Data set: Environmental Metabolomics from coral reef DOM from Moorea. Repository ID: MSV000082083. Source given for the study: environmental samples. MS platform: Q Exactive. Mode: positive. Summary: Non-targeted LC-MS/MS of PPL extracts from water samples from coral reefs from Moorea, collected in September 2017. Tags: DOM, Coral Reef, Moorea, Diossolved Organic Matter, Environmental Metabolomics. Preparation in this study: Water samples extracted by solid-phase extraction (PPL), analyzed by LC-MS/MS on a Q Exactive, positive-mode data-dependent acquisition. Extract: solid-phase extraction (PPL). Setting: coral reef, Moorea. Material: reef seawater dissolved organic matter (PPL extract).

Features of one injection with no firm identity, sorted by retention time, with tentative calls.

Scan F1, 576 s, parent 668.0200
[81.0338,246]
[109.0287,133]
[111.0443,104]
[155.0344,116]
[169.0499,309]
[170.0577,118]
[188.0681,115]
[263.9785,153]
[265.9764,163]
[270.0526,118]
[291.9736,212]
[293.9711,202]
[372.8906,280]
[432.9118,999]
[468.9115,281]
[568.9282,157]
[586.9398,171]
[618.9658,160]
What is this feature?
Small ions: 169.0499 C8H9O4+, 155.0344 C7H7O4+, 111.0443 C6H7O2+, 109.0287 C6H5O2+, 81.0338 C5H5O+.

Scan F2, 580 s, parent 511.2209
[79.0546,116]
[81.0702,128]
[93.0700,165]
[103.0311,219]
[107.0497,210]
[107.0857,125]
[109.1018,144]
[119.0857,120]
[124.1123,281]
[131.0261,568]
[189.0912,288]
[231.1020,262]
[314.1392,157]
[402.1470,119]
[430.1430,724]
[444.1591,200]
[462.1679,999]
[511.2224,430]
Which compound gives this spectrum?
Small ions: 124.1123 C8H14N+, 119.0857 C9H11+, 109.1018 C8H13+, 107.0857 C8H11+, 107.0497 C7H7O+, 93.0700 C7H9+, 81.0702 C6H9+, 79.0546 C6H7+.

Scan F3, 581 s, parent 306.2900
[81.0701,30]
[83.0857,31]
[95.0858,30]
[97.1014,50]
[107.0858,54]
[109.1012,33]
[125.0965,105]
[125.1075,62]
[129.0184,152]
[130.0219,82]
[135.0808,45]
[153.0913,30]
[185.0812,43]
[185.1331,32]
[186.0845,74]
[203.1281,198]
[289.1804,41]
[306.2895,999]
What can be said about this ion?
Small ions: 125.1075 C7H13N2+, 109.1012 C8H13+, 107.0858 C8H11+, 97.1014 C7H13+, 95.0858 C7H11+, 83.0857 C6H11+, 81.0701 C6H9+.

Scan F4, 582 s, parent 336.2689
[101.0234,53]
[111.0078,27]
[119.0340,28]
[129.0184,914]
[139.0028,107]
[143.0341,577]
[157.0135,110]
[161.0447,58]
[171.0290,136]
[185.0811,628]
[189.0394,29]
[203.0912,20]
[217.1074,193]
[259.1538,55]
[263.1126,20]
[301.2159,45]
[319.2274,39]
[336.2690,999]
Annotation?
Small ions: 101.0234 C4H5O3+.

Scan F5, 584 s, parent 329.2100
[81.0704,281] [C6H9+]
[91.0544,244] [C7H7+]
[95.0856,349] [C7H11+]
[98.9843,295]
[105.0702,241] [C8H9+]
[107.0857,376] [C8H11+]
[129.0185,999]
[131.0857,241] [C10H11+]
[139.0030,305]
[143.0858,241] [C11H11+]
[145.1016,249] [C11H13+]
[157.0135,389]
[185.0810,255]
[213.1279,411] [C15H17O+]
[268.2638,302]
[297.1847,336] [C20H25O2+]
[311.1644,265]
[329.2113,451] [precursor]
What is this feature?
Tentative composition C21H29O3+. A better scan would help confirm this. (p = 0.74)

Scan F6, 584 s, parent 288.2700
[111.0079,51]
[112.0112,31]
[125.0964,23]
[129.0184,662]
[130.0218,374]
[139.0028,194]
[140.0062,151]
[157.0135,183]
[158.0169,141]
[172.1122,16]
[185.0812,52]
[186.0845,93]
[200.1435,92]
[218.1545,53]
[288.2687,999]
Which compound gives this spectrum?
Not annotated.

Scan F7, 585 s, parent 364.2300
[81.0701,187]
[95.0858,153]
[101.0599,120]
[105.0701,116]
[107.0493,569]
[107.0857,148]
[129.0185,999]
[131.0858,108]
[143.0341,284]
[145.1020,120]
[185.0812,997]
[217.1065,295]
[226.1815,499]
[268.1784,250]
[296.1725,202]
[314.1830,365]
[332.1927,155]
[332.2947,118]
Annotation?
Small ions: 145.1020 C11H13+, 143.0341 C6H7O4+, 131.0858 C10H11+, 129.0185 C5H5O4+, 107.0857 C8H11+, 107.0493 C7H7O+, 105.0701 C8H9+, 101.0599 C5H9O2+, 95.0858 C7H11+, 81.0701 C6H9+.

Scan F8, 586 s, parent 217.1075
[101.0235,171] [C4H5O3+]
[111.0079,37]
[119.0341,104] [C4H7O4+]
[129.0184,999] [C5H5O4+]
[143.0342,281] [C6H7O4+]
[185.0811,56] [C9H13O4+]
Which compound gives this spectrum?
Ion C10H17O5+, likely [M+H]+ of C10H16O5; structure open. (p = 0.84)

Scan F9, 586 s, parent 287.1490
[111.0079,133] [C5H3O3+]
[129.0184,436] [C5H5O4+]
[139.0028,999]
[147.0444,25]
[157.0135,971] [C6H5O5+]
[175.0241,47] [C6H7O6+]
[185.0815,62] [C9H13O4+]
[195.1385,26]
[196.1418,52]
[269.1543,30]
[270.1787,39]
Best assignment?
Ion C14H23O6+, likely [M+H]+ of C14H22O6; structure open. (p = 0.72)

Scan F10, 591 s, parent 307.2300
[81.0702,184] [C6H9+]
[107.0857,261] [C8H11+]
[133.1014,248] [C10H13+]
[145.1014,155] [C11H13+]
[157.1014,170] [C12H13+]
[159.1171,282] [C12H15+]
[173.1328,200] [C13H17+]
[179.1432,346] [C12H19O+]
[187.1483,189] [C14H19+]
[197.1328,188]
[211.1484,195] [C16H19+]
[215.1435,195]
[229.1597,152] [C16H21O+]
[229.1952,230] [C17H25+]
[247.2059,964] [C17H27O+]
[275.2006,999] [C18H27O2+]
[289.1799,240]
[307.2277,675] [precursor]
Identity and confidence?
Tentative composition C19H31O3+. (p = 0.80)

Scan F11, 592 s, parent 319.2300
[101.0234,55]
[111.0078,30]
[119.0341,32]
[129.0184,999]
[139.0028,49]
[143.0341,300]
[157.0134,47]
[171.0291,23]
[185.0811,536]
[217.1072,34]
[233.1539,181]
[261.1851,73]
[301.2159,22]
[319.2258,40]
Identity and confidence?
Small ions: 101.0234 C4H5O3+.

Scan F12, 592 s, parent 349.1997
[81.0701,123] [C6H9+]
[93.0700,98] [C7H9+]
[95.0857,131] [C7H11+]
[101.0600,94] [C5H9O2+]
[105.0702,93] [C8H9+]
[107.0858,103] [C8H11+]
[109.1013,98] [C8H13+]
[119.0858,100] [C9H11+]
[121.1016,91] [C9H13+]
[131.0858,87] [C10H11+]
[133.1014,91] [C10H13+]
[135.0807,110] [C9H11O+]
[145.1018,100] [C11H13+]
[157.1011,92] [C12H13+]
[271.1702,94] [C18H23O2+]
[317.1759,92] [C19H25O4+]
[317.2123,121]
[349.2002,999] [precursor]
What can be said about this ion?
Tentative composition C20H29O5+. The call may need more than this one scan. (p = 0.54)

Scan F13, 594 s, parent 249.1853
[107.0857,145] [C8H11+]
[119.0857,153] [C9H11+]
[121.1013,134] [C9H13+]
[131.0858,200] [C10H11+]
[133.1015,170] [C10H13+]
[147.1172,149] [C11H15+]
[161.1326,119] [C12H17+]
[163.1486,119] [C12H19+]
[171.1171,177] [C13H15+]
[173.1329,120] [C13H17+]
[175.1121,613] [C12H15O+]
[189.1277,206] [C13H17O+]
[189.1639,155] [C14H21+]
[203.1799,126] [C15H23+]
[213.1642,330] [C16H21+]
[217.1229,373]
[231.1748,246] [C16H23O+]
[249.1856,999] [precursor]
What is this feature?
Composition C16H25O2+; not identified further. A better scan would help confirm this. (p = 0.98)

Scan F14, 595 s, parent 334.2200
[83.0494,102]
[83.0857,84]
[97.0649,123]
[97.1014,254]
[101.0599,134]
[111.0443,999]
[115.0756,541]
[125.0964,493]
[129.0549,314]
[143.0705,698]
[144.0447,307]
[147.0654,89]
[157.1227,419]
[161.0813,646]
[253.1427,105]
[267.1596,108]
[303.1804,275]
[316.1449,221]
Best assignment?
Small ions: 129.0549 C6H9O3+, 125.0964 C8H13O+, 115.0756 C6H11O2+, 111.0443 C6H7O2+, 101.0599 C5H9O2+, 97.1014 C7H13+, 97.0649 C6H9O+, 83.0857 C6H11+, 83.0494 C5H7O+.

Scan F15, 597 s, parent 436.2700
[104.0707,22]
[115.0756,999] [C6H11O2+]
[129.0184,316] [C5H5O4+]
[139.0028,81]
[157.0135,189] [C6H5O5+]
[185.0812,186] [C9H13O4+]
[213.0759,40]
[217.0347,61]
[259.1542,30]
[273.0971,24]
[318.2044,188]
[341.1969,27]
[436.2682,177] [precursor]
What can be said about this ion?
Tentative composition C24H38NO6+. Another ion of the same compound would help confirm this. (p = 0.54)

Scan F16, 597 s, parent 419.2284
[115.0756,999] [C6H11O2+]
[129.0184,421] [C5H5O4+]
[139.0028,108]
[157.0135,230] [C6H5O5+]
[185.0812,194] [C9H13O4+]
[213.0760,27]
[217.0348,43] [C8H9O7+]
Best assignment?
Tentatively CCCCOC(=O)COC(=O)CC(O)(CC(=O)OCCCC)C(=O)OCCCC or a related isomer (C20H34O9, [M+H]+). Likely class: Carboxylic acids and derivatives. (p = 0.51)

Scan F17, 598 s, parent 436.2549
[115.0756,999] [C6H11O2+]
[129.0185,307] [C5H5O4+]
[139.0029,80]
[157.0135,187] [C6H5O5+]
[185.0812,184] [C9H13O4+]
[213.0762,38]
[217.0349,63] [C8H9O7+]
[259.1541,29]
[273.0973,23]
[318.2044,135]
[341.1967,29]
Best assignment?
Tentatively CCCCOC(=O)COC(=O)CC(O)(CC(=O)OCCCC)C(=O)OCCCC or a related isomer (C20H34O9, [M+NH4]+). Likely class: Carboxylic acids and derivatives. (p = 0.52)

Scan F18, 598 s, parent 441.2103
[81.0702,38] [C6H9+]
[93.0700,35] [C7H9+]
[95.0856,36] [C7H11+]
[105.0702,39] [C8H9+]
[107.0493,34] [C7H7O+]
[107.0858,31] [C8H11+]
[109.1014,34] [C8H13+]
[119.0854,33] [C9H11+]
[121.1012,32] [C9H13+]
[173.0969,30] [C12H13O+]
[207.1176,29] [C16H15+]
[270.1494,98]
[288.1593,39]
[309.1308,121] [C14H22NaO6+]
[327.1422,31] [C14H24NaO7+]
[369.1528,166] [C16H26NaO8+]
[381.1892,271] [C18H30NaO7+]
[441.2107,999] [precursor]
What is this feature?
Ion C20H34NaO9+, likely [M+Na]+ of C20H34O9; structure open. (p = 0.85)

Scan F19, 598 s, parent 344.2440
[81.0702,45] [C6H9+]
[87.0443,52] [C4H7O2+]
[93.0699,44] [C7H9+]
[95.0856,45] [C7H11+]
[105.0701,44] [C8H9+]
[107.0859,46] [C8H11+]
[115.0392,999] [C5H7O3+]
[133.1015,83] [C10H13+]
[135.0807,71] [C9H11O+]
[159.1172,42] [C12H15+]
[175.1121,48] [C12H15O+]
[193.1227,217]
[225.1489,295] [C13H21O3+]
[249.1854,70] [C16H25O2+]
[281.2114,403] [C17H29O3+]
[283.2826,62]
[326.2845,173]
[327.1978,72]
Annotation?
Tentative composition C18H34NO5+. (p = 0.55)

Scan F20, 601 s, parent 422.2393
[101.0599,999] [C5H9O2+]
[129.0184,134] [C5H5O4+]
[185.0813,117] [C9H13O4+]
What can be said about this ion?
Ion C19H36NO9+, likely [M+NH4]+ of C19H32O9; structure open. (p = 0.78)

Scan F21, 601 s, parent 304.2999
[91.0544,434] [C7H7+]
[212.2376,254] [C14H30N+]
[304.2998,999] [precursor]
Which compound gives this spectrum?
[M]+ of C21H38N: Benzododecinium, CCCCCCCCCCCC[N+](C)(C)Cc1ccccc1, or an isomer much like it. (p = 0.97).
Structure candidates for C21H38N [M]+, most likely first: 97% Benzododecinium, CCCCCCCCCCCC[N+](C)(C)Cc1ccccc1 | 3% something else

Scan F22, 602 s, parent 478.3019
[79.0545,50] [C6H7+]
[81.0701,37]
[83.0857,92] [C6H11+]
[93.0700,50] [C7H9+]
[97.1013,436] [C7H13+]
[107.0857,202] [C8H11+]
[125.0963,797] [C8H13O+]
[135.0806,184] [C9H11O+]
[153.0912,179] [C9H13O2+]
[157.1227,66] [C9H17O2+]
[171.1018,135] [C9H15O3+]
[185.1174,43] [C10H17O3+]
[189.1124,256] [C9H17O4+]
[203.1280,525] [C10H19O4+]
[227.1282,484] [C12H19O4+]
[259.1542,999] [C13H23O5+]
[429.2499,31]
[443.2647,829] [C23H39O8+]
Identity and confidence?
Tentative composition C23H44NO9+.

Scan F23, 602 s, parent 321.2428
[81.0702,156] [C6H9+]
[93.0701,141] [C7H9+]
[95.0857,186] [C7H11+]
[107.0858,152] [C8H11+]
[109.0650,210] [C7H9O+]
[109.1014,163] [C8H13+]
[119.0858,142] [C9H11+]
[121.1014,131] [C9H13+]
[129.0184,125]
[133.1015,128] [C10H13+]
[145.1015,130] [C11H13+]
[165.1278,144] [C11H17O+]
[191.1433,158] [C13H19O+]
[219.1384,307] [C14H19O2+]
[261.2340,139]
[289.1804,155]
[289.2227,641]
[321.2448,999] [precursor]
Best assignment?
Composition C20H33O3+; not identified further. (p = 1.00)

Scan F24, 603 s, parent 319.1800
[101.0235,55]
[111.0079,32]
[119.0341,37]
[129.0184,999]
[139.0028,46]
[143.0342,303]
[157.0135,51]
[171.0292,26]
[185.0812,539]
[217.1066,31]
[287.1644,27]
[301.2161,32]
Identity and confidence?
Small ions: 101.0235 C4H5O3+.

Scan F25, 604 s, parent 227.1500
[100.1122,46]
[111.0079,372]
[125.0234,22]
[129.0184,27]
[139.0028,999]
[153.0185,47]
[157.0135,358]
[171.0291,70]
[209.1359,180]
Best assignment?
Unknown.
